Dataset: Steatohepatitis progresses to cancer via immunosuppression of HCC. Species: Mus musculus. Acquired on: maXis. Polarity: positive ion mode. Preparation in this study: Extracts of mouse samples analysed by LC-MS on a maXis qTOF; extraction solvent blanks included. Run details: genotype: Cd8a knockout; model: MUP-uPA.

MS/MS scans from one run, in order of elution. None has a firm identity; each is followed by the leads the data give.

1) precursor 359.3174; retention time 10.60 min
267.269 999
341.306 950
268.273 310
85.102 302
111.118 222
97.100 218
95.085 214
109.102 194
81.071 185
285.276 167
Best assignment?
Tentatively the lipid MG 18:0 (C21H42O4, [M+H]+).
Annotated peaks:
341.306 C21H41O3+ loss of H2O
267.269 C18H35O+ loss of C3H8O3
111.118 C8H15+
109.102 C8H13+
95.085 C7H11+
85.102 C6H13+
81.071 C6H9+

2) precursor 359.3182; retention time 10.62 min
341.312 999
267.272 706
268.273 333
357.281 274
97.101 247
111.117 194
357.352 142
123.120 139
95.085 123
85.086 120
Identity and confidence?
C21H43O4+; most likely C21H42O4 as [M+H]+. No structure assigned.
Annotated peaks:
341.312 C21H41O3+ loss of H2O
267.272 C18H35O+ loss of C3H8O3
111.117 C8H15+
97.101 C7H13+
95.085 C7H11+

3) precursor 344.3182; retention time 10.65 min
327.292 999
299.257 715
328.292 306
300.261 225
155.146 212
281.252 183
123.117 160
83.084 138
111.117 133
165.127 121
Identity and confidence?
Ion formula probably C20H42NO3+.
Annotated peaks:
327.292 C20H39O3+ loss of NH3
299.257 C18H35O3+ loss of C2H7N
281.252 C18H33O2+ loss of C2H9NO
165.127 C11H17O+ loss of C9H25NO2
123.117 C9H15+
111.117 C8H15+

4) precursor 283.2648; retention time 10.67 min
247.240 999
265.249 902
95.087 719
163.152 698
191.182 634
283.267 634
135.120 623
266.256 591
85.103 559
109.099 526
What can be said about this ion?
The ion is C18H35O2+. Some main peaks are unassigned, so the spectrum may be mixed.

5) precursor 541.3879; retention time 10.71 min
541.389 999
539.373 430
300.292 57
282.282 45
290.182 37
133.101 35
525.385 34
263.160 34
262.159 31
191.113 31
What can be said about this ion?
Ion formula probably C34H53O5+. This scan alone may not settle the call.

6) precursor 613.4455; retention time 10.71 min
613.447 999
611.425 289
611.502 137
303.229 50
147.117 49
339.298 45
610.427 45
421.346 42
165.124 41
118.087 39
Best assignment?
Ion formula probably C38H61O6+. This scan alone may not settle the call.

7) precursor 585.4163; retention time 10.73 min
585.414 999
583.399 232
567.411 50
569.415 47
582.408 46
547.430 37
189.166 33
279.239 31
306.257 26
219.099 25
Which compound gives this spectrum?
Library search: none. Formula: undetermined. Losses from the precursor: H2O to 567.411.

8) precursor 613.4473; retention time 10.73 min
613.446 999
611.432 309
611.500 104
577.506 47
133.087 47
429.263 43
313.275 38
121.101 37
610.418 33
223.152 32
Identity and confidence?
Ion formula probably C38H61O6+. This scan alone may not settle the call.

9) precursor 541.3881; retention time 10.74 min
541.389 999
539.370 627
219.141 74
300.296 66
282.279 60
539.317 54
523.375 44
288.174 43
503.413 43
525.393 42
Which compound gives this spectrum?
Ion formula probably C34H53O5+. This scan alone may not settle the call.

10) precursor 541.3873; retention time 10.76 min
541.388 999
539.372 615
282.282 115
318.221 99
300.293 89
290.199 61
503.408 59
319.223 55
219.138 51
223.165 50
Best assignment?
Ion formula probably C34H53O5+. This scan alone may not settle the call.

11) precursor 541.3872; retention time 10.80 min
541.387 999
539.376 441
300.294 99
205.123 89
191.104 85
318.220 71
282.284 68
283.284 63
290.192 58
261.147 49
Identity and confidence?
Ion formula probably C34H53O5+. This scan alone may not settle the call.

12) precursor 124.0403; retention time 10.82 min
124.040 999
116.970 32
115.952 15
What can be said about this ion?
Ion formula probably C6H6NO2+. This scan alone may not settle the call.

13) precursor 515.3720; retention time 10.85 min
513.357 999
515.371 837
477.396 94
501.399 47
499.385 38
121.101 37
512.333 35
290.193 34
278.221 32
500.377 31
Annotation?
Ion formula probably C30H52NaO5+. This scan alone may not settle the call.

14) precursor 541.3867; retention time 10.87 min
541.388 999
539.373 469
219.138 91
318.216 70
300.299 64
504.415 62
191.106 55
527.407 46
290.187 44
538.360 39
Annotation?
Ion formula probably C34H53O5+. This scan alone may not settle the call.

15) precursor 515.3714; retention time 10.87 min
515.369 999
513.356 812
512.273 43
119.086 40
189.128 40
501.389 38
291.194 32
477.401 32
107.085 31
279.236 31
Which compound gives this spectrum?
Ion formula probably C30H52NaO5+. This scan alone may not settle the call.

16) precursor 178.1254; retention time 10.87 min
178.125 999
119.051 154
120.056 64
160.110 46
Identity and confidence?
The ion is C11H16NO+. This scan alone may not settle the call.
Annotated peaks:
178.125 precursor
119.051 C8H7O+ loss of C3H9N

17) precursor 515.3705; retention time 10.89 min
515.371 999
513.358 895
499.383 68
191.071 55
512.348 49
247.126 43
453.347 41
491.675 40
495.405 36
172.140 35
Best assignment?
Ion formula probably C30H52NaO5+. This scan alone may not settle the call.

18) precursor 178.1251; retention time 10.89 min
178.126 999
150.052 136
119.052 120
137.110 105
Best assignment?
The ion is C11H16NO+. This scan alone may not settle the call.

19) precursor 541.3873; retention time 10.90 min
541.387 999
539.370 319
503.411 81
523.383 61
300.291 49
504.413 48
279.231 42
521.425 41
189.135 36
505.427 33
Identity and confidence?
Ion formula probably C34H53O5+. This scan alone may not settle the call.

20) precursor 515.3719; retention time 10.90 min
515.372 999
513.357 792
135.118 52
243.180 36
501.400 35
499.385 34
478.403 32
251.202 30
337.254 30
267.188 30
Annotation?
Ion formula probably C30H52NaO5+. This scan alone may not settle the call.

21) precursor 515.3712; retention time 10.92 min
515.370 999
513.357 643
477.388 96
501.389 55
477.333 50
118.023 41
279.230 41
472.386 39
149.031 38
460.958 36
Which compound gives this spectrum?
Ion formula probably C30H52NaO5+. This scan alone may not settle the call.

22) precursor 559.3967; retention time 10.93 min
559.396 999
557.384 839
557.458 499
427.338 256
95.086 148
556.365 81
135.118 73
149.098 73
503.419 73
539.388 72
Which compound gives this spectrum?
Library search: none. Formula: undetermined.

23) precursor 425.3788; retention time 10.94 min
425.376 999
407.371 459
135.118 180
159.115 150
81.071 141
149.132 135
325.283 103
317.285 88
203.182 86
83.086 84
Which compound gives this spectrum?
Ion formula probably C30H49O+.

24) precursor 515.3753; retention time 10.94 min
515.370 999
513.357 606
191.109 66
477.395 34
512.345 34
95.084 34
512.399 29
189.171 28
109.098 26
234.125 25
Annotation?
Ion formula probably C30H52NaO5+. This scan alone may not settle the call.

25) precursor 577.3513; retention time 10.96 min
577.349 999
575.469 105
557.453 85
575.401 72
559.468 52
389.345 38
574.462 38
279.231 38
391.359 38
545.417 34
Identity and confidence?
Ion formula probably C34H50NaO6+. Another ion of the same compound would help confirm this.

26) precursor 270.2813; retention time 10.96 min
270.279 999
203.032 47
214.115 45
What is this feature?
Ion formula probably C17H36NO+. This scan alone may not settle the call.

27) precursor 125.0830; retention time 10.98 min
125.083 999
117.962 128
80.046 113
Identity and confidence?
Ion formula probably C5H9N4+. This scan alone may not settle the call.

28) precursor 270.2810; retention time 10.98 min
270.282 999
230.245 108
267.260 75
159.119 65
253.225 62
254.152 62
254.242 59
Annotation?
Ion formula probably C17H36NO+. This scan alone may not settle the call.

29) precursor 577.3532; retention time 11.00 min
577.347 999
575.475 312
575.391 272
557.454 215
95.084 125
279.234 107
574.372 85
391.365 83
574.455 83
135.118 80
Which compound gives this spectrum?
The ion is C34H50NaO6+. Another ion of the same compound would help confirm this.

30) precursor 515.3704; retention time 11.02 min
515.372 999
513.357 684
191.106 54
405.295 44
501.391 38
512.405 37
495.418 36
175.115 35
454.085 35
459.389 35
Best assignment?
Ion formula probably C30H52NaO5+. This scan alone may not settle the call.

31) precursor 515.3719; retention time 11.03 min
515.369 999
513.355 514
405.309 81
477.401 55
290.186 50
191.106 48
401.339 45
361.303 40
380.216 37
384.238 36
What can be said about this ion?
Ion formula probably C30H52NaO5+. This scan alone may not settle the call.

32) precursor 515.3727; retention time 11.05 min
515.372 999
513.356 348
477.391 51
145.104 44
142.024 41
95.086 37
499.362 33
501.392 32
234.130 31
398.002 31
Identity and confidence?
Ion formula probably C30H52NaO5+. This scan alone may not settle the call.

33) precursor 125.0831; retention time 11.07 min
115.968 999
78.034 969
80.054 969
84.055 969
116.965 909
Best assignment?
Ion formula probably C5H9N4+. This scan alone may not settle the call.

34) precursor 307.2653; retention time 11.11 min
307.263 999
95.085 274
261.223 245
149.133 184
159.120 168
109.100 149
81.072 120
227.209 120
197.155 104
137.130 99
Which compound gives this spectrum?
Tentatively the lipid FA 18:3 ethyl ester (C20H34O2, [M+H]+).
